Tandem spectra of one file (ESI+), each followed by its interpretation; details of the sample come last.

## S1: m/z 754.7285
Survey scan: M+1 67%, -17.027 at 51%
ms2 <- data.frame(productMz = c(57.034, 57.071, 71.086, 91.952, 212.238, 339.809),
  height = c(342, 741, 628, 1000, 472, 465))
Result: Best ion formula, uncertain: C47H96NO5+. Eluted at 21.1 min. Energy setting: 27.5.
Assigned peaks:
  m/z 57.034 C3H5O+
  m/z 57.071 C4H9+
  m/z 71.086 C5H11+
  m/z 212.238 C14H30N+

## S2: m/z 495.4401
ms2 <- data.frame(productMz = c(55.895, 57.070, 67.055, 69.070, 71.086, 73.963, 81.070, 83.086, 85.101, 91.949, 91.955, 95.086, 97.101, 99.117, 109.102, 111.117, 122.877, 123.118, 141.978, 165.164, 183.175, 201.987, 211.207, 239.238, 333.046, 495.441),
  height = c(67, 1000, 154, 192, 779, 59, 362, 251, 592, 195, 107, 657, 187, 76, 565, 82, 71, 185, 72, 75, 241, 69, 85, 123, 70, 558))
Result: Best ion formula, uncertain: C31H59O4+. Eluted at 21.1 min. Energy setting: 27.5.
Assigned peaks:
  m/z 57.070 C4H9+
  m/z 67.055 C5H7+
  m/z 69.070 C5H9+
  m/z 71.086 C5H11+
  m/z 81.070 C6H9+
  m/z 83.086 C6H11+
  m/z 85.101 C6H13+
  m/z 95.086 C7H11+
  m/z 97.101 C7H13+
  m/z 99.117 C7H15+
  m/z 109.102 C8H13+
  m/z 111.117 C8H15+
  m/z 123.118 C9H15+
  m/z 165.164 C12H21+
  m/z 183.175 C12H23O+
  m/z 211.207 C14H27O+
  m/z 239.238 C16H31O+
  m/z 495.441 C31H59O4+ (precursor)

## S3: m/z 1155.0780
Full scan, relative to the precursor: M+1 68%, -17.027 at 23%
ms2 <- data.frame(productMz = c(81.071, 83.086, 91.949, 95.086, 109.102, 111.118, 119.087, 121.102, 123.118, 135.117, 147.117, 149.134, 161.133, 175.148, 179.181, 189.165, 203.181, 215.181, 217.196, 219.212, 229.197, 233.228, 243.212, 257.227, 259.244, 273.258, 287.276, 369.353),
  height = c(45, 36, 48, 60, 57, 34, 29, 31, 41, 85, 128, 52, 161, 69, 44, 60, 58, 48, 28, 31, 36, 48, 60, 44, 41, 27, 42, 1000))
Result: Low-mass fragments fit 161.133 C12H17+, 149.134 C11H17+, 147.117 C11H15+, 135.117 C10H15+, 109.102 C8H13+, 95.086 C7H11+. Eluted at 21.2 min. Energy setting: 27.5.

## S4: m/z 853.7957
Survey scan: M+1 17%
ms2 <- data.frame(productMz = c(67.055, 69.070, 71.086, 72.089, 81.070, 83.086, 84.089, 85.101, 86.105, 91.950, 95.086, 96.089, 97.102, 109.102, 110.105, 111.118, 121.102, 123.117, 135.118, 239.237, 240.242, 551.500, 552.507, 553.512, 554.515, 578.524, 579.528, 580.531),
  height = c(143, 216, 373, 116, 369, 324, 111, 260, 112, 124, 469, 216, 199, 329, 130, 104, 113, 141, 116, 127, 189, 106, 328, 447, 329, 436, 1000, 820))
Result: Best ion formula, uncertain: C52H105N2O6+. Another ion of the same compound would help confirm this. Eluted at 21.2 min. Energy setting: 27.5.
Assigned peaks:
  m/z 67.055 C5H7+
  m/z 69.070 C5H9+
  m/z 71.086 C5H11+
  m/z 81.070 C6H9+
  m/z 83.086 C6H11+
  m/z 85.101 C6H13+
  m/z 95.086 C7H11+
  m/z 97.102 C7H13+
  m/z 109.102 C8H13+
  m/z 111.118 C8H15+
  m/z 121.102 C9H13+
  m/z 123.117 C9H15+
  m/z 135.118 C10H15+
  m/z 239.237 C16H31O+
  m/z 551.500 C35H67O4+
  m/z 554.515 C34H68NO4+
  m/z 580.531 C36H70NO4+

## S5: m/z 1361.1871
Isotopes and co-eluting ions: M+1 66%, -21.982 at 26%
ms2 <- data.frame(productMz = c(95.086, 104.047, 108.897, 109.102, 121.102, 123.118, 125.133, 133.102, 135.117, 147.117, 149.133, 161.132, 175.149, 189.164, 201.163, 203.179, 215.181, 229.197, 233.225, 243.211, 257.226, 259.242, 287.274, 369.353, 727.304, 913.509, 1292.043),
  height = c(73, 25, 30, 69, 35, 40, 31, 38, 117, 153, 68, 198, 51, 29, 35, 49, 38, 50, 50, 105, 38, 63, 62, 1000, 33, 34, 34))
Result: Low-mass fragments fit 149.133 C11H17+, 147.117 C11H15+, 135.117 C10H15+, 109.102 C8H13+, 95.086 C7H11+. Eluted at 21.2 min. Energy setting: 27.5.

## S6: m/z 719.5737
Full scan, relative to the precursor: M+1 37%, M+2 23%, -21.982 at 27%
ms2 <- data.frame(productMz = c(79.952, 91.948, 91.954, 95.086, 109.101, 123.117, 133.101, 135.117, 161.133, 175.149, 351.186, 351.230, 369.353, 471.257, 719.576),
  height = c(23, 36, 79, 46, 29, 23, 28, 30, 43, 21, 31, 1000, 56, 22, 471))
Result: Likely the lipid CE 22:6 (C49H76O2, [M+Na]+). Eluted at 21.2 min. Energy setting: 27.5.
Assigned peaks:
  m/z 95.086 C7H11+
  m/z 161.133 C12H17+
  m/z 719.576 C49H76NaO2+ (precursor)

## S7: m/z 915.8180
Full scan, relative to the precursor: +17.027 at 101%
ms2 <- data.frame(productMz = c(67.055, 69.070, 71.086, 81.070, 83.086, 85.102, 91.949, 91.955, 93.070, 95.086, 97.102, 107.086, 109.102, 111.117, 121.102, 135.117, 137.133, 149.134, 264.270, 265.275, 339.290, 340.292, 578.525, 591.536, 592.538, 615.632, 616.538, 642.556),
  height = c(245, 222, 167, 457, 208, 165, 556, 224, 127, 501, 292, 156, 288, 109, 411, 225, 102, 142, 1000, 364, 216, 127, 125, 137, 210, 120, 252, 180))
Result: Best ion formula, uncertain: C57H107N2O6+. Another ion of the same compound would help confirm this. Eluted at 21.2 min. Energy setting: 27.5.
Assigned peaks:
  m/z 67.055 C5H7+
  m/z 69.070 C5H9+
  m/z 71.086 C5H11+
  m/z 81.070 C6H9+
  m/z 83.086 C6H11+
  m/z 85.102 C6H13+
  m/z 93.070 C7H9+
  m/z 95.086 C7H11+
  m/z 97.102 C7H13+
  m/z 107.086 C8H11+
  m/z 109.102 C8H13+
  m/z 111.117 C8H15+
  m/z 121.102 C9H13+
  m/z 135.117 C10H15+
  m/z 137.133 C10H17+
  m/z 149.134 C11H17+
  m/z 264.270 C18H34N+
  m/z 339.290 C21H39O3+

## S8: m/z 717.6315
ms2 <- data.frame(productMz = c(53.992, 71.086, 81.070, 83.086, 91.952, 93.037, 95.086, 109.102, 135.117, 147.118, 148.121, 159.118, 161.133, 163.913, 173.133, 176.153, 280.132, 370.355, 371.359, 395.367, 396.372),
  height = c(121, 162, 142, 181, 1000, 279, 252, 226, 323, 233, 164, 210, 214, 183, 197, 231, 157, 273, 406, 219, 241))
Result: Low-mass fragments fit 173.133 C13H17+, 161.133 C12H17+, 159.118 C12H15+, 147.118 C11H15+, 135.117 C10H15+, 109.102 C8H13+, 95.086 C7H11+, 83.086 C6H11+, 71.086 C5H11+. Eluted at 21.2 min. Energy setting: 27.5.

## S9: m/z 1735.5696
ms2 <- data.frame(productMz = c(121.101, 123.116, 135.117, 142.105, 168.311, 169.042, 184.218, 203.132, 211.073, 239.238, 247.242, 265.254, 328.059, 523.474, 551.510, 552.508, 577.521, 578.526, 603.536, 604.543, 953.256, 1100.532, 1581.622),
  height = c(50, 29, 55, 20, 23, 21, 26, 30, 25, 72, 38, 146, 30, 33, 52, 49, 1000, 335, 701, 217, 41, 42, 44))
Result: Ion formula C110H208NO12+; adduct and structure open. Another ion of the same compound would help confirm this. Some main peaks are unassigned, so the spectrum may be mixed. Eluted at 21.2 min. Energy setting: 27.5.

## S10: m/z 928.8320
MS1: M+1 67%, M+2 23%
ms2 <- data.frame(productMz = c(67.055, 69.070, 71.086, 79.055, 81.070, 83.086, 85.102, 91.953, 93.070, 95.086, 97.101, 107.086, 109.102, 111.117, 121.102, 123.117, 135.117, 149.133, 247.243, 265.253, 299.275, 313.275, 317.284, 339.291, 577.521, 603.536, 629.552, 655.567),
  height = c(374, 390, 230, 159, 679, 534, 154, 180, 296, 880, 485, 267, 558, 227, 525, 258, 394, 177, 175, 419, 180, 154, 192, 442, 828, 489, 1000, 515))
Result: Best ion formula, uncertain: C59H108NO6+. Eluted at 21.2 min. Energy setting: 27.5.

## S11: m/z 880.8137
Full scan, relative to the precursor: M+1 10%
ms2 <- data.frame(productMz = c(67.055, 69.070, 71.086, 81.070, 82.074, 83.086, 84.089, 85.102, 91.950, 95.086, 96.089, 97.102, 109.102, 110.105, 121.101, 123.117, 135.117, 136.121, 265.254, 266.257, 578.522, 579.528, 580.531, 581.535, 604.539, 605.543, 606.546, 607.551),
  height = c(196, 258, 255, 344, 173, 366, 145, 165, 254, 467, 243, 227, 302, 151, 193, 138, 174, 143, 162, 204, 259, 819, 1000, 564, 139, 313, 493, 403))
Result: Low-mass fragments fit 135.117 C10H15+, 123.117 C9H15+, 121.101 C9H13+, 109.102 C8H13+, 97.102 C7H13+, 95.086 C7H11+, 85.102 C6H13+, 83.086 C6H11+, 81.070 C6H9+, 71.086 C5H11+, 69.070 C5H9+, 67.055 C5H7+. Eluted at 21.2 min. Energy setting: 27.5.

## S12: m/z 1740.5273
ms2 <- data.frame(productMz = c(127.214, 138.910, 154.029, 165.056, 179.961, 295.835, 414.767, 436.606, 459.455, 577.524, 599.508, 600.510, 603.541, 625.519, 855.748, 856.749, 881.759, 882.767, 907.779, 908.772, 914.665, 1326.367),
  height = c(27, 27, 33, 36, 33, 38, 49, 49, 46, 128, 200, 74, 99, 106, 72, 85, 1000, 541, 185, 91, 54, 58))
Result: Ion formula C110H204NaO12+; adduct and structure open. Another ion of the same compound would help confirm this. Some main peaks are unassigned, so the spectrum may be mixed. Eluted at 21.2 min. Energy setting: 27.5.

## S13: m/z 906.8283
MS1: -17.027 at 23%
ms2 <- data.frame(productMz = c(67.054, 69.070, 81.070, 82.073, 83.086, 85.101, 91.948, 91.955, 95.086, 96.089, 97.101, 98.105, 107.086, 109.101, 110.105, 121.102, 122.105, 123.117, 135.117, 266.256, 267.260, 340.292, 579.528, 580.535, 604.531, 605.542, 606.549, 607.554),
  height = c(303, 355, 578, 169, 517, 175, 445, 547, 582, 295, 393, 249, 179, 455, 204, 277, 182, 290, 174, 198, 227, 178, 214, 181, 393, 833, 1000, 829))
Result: Low-mass fragments fit 135.117 C10H15+, 123.117 C9H15+, 121.102 C9H13+, 109.101 C8H13+, 107.086 C8H11+, 97.101 C7H13+, 95.086 C7H11+, 85.101 C6H13+, 83.086 C6H11+, 81.070 C6H9+, 69.070 C5H9+, 67.054 C5H7+. Eluted at 21.2 min. Energy setting: 27.5.

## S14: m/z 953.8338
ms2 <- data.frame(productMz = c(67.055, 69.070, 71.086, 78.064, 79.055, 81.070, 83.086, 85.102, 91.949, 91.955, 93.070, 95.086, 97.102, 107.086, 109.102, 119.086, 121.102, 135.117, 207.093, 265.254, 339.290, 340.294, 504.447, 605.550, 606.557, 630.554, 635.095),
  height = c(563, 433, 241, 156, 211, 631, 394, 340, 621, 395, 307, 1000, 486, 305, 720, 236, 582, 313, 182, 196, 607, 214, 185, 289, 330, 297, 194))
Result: Ion formula C61H110NO6+; adduct and structure open. The selected precursor is its M+1 isotope peak. Eluted at 21.2 min. Energy setting: 27.5.

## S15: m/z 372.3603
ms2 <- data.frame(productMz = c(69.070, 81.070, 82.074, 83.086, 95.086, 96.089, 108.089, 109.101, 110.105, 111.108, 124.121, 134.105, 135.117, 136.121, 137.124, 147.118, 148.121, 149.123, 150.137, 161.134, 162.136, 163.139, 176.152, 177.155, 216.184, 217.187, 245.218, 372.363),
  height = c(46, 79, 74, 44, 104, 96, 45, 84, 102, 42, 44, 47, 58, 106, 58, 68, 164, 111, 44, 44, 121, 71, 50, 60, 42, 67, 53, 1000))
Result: Low-mass fragments fit 147.118 C11H15+, 135.117 C10H15+, 109.101 C8H13+, 95.086 C7H11+, 83.086 C6H11+, 81.070 C6H9+, 69.070 C5H9+. Eluted at 21.3 min. Energy setting: 27.5.

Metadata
Source: Mus musculus
Mass spectrometer: Thermo Q Exactive Orbitrap
Material: blood plasma
Treatment: vehicle
Medium: linoleic acid-enriched diet
Sample metadata: sample source: Plasma; diet: LA; chromatography: Reversed phase; Thermo Acclaim C30 (150 x 2.1mm,3um)
Dataset: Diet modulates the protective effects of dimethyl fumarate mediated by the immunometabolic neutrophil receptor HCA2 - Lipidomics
